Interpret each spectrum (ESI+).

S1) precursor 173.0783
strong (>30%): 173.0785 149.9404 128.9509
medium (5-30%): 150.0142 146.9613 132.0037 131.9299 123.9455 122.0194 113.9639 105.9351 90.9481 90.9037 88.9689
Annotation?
Not annotated. RT = 1.0 min

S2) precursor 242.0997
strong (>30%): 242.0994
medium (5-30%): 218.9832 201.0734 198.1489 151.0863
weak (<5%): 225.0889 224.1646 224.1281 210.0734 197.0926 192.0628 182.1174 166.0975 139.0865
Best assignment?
Best ion formula, uncertain: C9H17NNaO5+. This ion alone may not settle the call. RT = 1.0 min

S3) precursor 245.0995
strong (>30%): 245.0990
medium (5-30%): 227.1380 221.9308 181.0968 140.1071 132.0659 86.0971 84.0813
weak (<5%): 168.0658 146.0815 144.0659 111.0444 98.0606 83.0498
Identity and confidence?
Fragments with one fitting formula: 168.0658 C8H10NO3+, 140.1071 C8H14NO+. RT = 1.0 min

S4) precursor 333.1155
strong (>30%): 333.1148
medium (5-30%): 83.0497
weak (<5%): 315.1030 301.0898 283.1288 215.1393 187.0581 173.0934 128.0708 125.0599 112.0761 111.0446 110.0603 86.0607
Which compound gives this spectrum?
Losses from the precursor: CH4O to 301.0898, C6H10O4 to 187.0581. Fragments with one fitting formula: 128.0708 C6H10NO2+, 125.0599 C7H9O2+, 112.0761 C6H10NO+, 110.0603 C6H8NO+. RT = 1.1 min

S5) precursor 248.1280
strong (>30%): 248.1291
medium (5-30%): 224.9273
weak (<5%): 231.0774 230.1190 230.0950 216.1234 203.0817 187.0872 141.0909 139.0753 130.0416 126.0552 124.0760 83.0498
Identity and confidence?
Best ion formula, uncertain: C14H18NO3+. RT = 1.1 min

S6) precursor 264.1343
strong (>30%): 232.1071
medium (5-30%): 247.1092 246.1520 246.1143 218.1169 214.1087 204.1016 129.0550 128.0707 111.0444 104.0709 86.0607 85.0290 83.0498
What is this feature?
Fragments with one fitting formula: 129.0550 C6H9O3+, 128.0707 C6H10NO2+, 111.0444 C6H7O2+, 104.0709 C4H10NO2+. RT = 1.1 min

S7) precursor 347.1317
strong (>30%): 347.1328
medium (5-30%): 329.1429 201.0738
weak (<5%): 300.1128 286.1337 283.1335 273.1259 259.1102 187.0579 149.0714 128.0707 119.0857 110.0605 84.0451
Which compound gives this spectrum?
Losses from the precursor: C6H10O4 to 201.0738. Fragments with one fitting formula: 128.0707 C6H10NO2+, 119.0857 C9H11+, 110.0605 C6H8NO+. RT = 1.1 min

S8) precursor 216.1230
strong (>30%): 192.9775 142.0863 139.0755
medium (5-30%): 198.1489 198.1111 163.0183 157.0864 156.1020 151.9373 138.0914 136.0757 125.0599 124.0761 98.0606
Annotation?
Losses from the precursor: C2H4O2 to 156.1020, C3H9NO2 to 125.0599. Fragments with one fitting formula: 156.1020 C8H14NO2+, 142.0863 C7H12NO2+, 139.0755 C8H11O2+, 138.0914 C8H12NO+, 125.0599 C7H9O2+, 124.0761 C7H10NO+. RT = 1.1 min

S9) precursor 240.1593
strong (>30%): 240.1599 [C13H22NO3+ precursor]
medium (5-30%): 223.1087 222.1467 208.1092 [C12H16O3+•] 195.1250 [C11H17NO2+•] 166.0978 139.0863 89.0604
weak (<5%): 222.1131 216.9676 182.1179 [C10H16NO2+ (loss of C3H6O)] 181.0977 133.0860 99.0445 [C5H7O2+]
What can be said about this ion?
Ion formula C13H22NO3+; adduct and structure open. RT = 1.1 min

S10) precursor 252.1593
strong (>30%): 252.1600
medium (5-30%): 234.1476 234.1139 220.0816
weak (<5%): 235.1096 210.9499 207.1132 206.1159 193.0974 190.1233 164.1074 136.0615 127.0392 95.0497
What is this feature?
Best ion formula, uncertain: C14H22NO3+. RT = 1.1 min

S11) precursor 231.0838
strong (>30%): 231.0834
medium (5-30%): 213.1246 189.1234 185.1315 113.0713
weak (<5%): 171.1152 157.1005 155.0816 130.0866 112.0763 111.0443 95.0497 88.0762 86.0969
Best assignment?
Fragments with one fitting formula: 155.0816 C7H11N2O2+, 113.0713 C5H9N2O+, 88.0762 C4H10NO+. RT = 1.1 min

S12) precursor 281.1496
strong (>30%): 281.1511 [C14H21N2O4+ precursor]
medium (5-30%): 263.1393 [C14H19N2O3+ (loss of H2O)] 263.1030 245.1286 [C14H17N2O2+ (loss of 2 H2O)] 123.0795 122.0714
weak (<5%): 217.1221 175.1122 [C12H15O+] 161.0964 134.0966 [C9H12N+] 121.0651 [C8H9O+] 120.0809 [C8H10N+] 119.0858 [C9H11+] 95.0497 [C6H7O+]
What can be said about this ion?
Best ion formula, uncertain: C14H21N2O4+. This spectrum alone may not be enough to confirm it. RT = 1.2 min

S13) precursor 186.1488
strong (>30%): 186.1486 [C10H20NO2+ precursor] 114.0916 [C6H12NO+ (loss of C4H8O)]
medium (5-30%): 168.1381 [C10H18NO+ (loss of H2O)] 168.1010 144.0655 126.1278 [C8H16N+ (loss of C2H4O2)] 126.0915 [C7H12NO+ (loss of C3H8O)] 126.0550
weak (<5%): 110.0602 98.0606 [C5H8NO+ (loss of C5H12O)] 96.0814 84.0450 [C4H6NO+]
What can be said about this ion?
Ion C10H20NO2+, likely [M+H]+ of C10H19NO2; structure open. RT = 1.2 min

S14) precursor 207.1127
strong (>30%): 207.1122 [C11H15N2O2+ precursor]
medium (5-30%): 189.1026 [C11H13N2O+ (loss of H2O)] 146.0600 [C9H8NO+ (loss of C2H7NO)]
weak (<5%): 190.0858 [C11H12NO2+ (loss of NH3)] 189.0659 179.1188 [C10H15N2O+ (loss of CO)] 179.0808 [C9H11N2O2+ (loss of C2H4)] 163.1222 [C10H15N2+ (loss of CO2)] 162.0905 [C10H12NO+ (loss of CH3NO)] 161.0950 158.0599 [C10H8NO+ (loss of CH7NO)] 147.0797 [C10H11O+ (loss of CH4N2O)] 119.0856 [C9H11+ (loss of C2H4N2O2)] 105.0699 [C8H9+]
What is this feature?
Ion C11H15N2O2+, likely [M+H]+ of C11H14N2O2; structure open. RT = 1.2 min

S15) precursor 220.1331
strong (>30%): 220.1330 [C13H18NO2+ precursor] 170.0812 128.0708 [C6H10NO2+ (loss of C7H8)]
medium (5-30%): 202.1228 [C13H16NO+ (loss of H2O)] 188.0922 146.0811 132.1020 [C6H14NO2+ (loss of C7H4)] 126.0551 [C6H8NO2+ (loss of C7H10)] 111.0444 [C6H7O2+] 110.0604 [C6H8NO+] 88.0762 [C4H10NO+] 84.0450 [C4H6NO+] 83.0497 [C5H7O+]
weak (<5%): 126.0914 [C7H12NO+ (loss of C6H6O)]
What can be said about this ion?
Ion C13H18NO2+, likely [M+H]+ of C13H17NO2; structure open. RT = 1.2 min

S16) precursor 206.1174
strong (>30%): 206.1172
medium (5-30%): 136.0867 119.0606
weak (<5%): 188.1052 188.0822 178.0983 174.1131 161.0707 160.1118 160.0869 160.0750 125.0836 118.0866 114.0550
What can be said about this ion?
Best ion formula, uncertain: C12H16NO2+. RT = 1.3 min

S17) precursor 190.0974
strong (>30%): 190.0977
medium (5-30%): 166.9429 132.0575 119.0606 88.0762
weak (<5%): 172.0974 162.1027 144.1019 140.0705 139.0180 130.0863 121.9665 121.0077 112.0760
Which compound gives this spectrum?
Best ion formula, uncertain: C10H12N3O+. RT = 1.3 min

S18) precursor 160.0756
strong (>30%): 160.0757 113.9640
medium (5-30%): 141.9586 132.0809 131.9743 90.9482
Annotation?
Best ion formula, uncertain: C10H10NO+. Possibly formed in the source. Some main peaks are unassigned, so the spectrum may be mixed. RT = 1.3 min

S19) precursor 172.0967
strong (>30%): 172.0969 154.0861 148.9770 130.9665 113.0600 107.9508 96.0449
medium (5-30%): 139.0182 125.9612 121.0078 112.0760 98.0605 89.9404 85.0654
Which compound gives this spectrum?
Best ion formula, uncertain: C8H14NO3+. RT = 1.3 min

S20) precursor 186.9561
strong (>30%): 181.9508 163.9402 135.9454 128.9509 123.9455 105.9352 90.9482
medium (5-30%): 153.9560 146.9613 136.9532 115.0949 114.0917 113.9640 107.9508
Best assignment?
Reads as inorganic or metal-containing ion. RT = 1.3 min

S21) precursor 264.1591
strong (>30%): 264.1598 [C15H22NO3+ precursor]
medium (5-30%): 232.1073 204.1014 [C12H14NO2+ (loss of C3H8O)]
weak (<5%): 246.1497 [C15H20NO2+ (loss of H2O)] 246.1144 222.9612 214.1070 128.0711 [C6H10NO2+] 126.0552 [C6H8NO2+] 111.0444 [C6H7O2+] 110.0603 [C6H8NO+] 104.0709 [C4H10NO2+] 84.0450 [C4H6NO+] 83.0495 [C5H7O+]
Identity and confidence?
Best ion formula, uncertain: C15H22NO3+. RT = 1.4 min

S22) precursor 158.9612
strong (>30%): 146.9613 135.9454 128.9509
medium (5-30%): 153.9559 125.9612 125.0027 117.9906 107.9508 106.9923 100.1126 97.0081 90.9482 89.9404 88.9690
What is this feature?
Reads as inorganic or metal-containing ion. RT = 1.4 min

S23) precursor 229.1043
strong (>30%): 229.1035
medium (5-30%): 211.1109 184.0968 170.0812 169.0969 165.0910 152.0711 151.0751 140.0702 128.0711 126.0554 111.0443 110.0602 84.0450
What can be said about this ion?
Fragments with one fitting formula: 170.0812 C8H12NO3+, 169.0969 C8H13N2O2+, 152.0711 C8H10NO2+, 110.0602 C6H8NO+. RT = 1.4 min

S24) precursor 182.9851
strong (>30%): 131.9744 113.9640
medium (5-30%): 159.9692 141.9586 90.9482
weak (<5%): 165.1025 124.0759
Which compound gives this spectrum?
Reads as inorganic or metal-containing ion. This scan alone may not settle the call. RT = 1.4 min

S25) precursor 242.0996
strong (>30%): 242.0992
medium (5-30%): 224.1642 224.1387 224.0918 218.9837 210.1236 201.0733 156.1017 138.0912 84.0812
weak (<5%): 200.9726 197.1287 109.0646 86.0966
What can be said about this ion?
Best ion formula, uncertain: C9H17NNaO5+. This ion alone may not settle the call. RT = 1.4 min

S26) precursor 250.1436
strong (>30%): 250.1442 [C14H20NO3+ precursor]
medium (5-30%): 232.1343 232.1095 [C14H16O3+•] 226.9227 224.9274 208.9557 126.0551 [C6H8NO2+] 111.0444 [C6H7O2+]
weak (<5%): 204.1021 [C12H14NO2+ (loss of C2H6O)] 168.0653 [C8H10NO3+ (loss of C6H10)] 140.0711 [C7H10NO2+] 138.0552 [C7H8NO2+] 84.0815 [C5H10N+] 84.0449 [C4H6NO+]
What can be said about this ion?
Best ion formula, uncertain: C14H20NO3+. RT = 1.4 min

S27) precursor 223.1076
strong (>30%): 223.1088 [C11H15N2O3+ precursor] 205.0979 [C11H13N2O2+ (loss of H2O)]
medium (5-30%): 205.1222 178.9703 178.0862 [C10H12NO2+ (loss of CH3NO)] 177.1268 177.1036 164.0707 [C9H10NO2+ (loss of C2H5NO)] 163.1118 163.0872 [C9H11N2O+ (loss of C2H4O2)] 161.1074 150.0546 [C8H8NO2+ (loss of C3H7NO)] 149.0234 [C8H5O3+ (loss of C3H10N2)] 135.0808
Identity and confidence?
Ion C11H15N2O3+, likely [M+H]+ of C11H14N2O3; structure open. RT = 1.5 min

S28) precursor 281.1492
strong (>30%): 281.1509 [C14H21N2O4+ precursor]
medium (5-30%): 263.1402 263.1060 245.1304 134.0960 [C9H12N+] 123.0794 122.0716 120.0812 [C8H10N+]
weak (<5%): 264.0873 217.1225 203.1066 [C13H15O2+ (loss of CH6N2O2)] 175.1117 [C12H15O+] 161.0961 135.0803
Best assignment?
Ion formula C14H21N2O4+; adduct and structure open. This scan alone may not settle the call. RT = 1.6 min

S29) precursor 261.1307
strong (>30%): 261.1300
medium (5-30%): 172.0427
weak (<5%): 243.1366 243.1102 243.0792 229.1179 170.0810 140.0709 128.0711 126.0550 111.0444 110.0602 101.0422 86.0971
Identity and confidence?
Fragments with one fitting formula: 140.0709 C7H10NO2+, 128.0711 C6H10NO2+, 126.0550 C6H8NO2+, 110.0602 C6H8NO+. RT = 1.6 min

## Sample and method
Source given for the study: environmental samples
Mass spectrometer: Q Exactive
Preparation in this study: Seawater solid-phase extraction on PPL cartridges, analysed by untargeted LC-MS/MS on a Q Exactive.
Extract: PPL solid-phase extraction
Material: coastal sea water DOM
Dataset: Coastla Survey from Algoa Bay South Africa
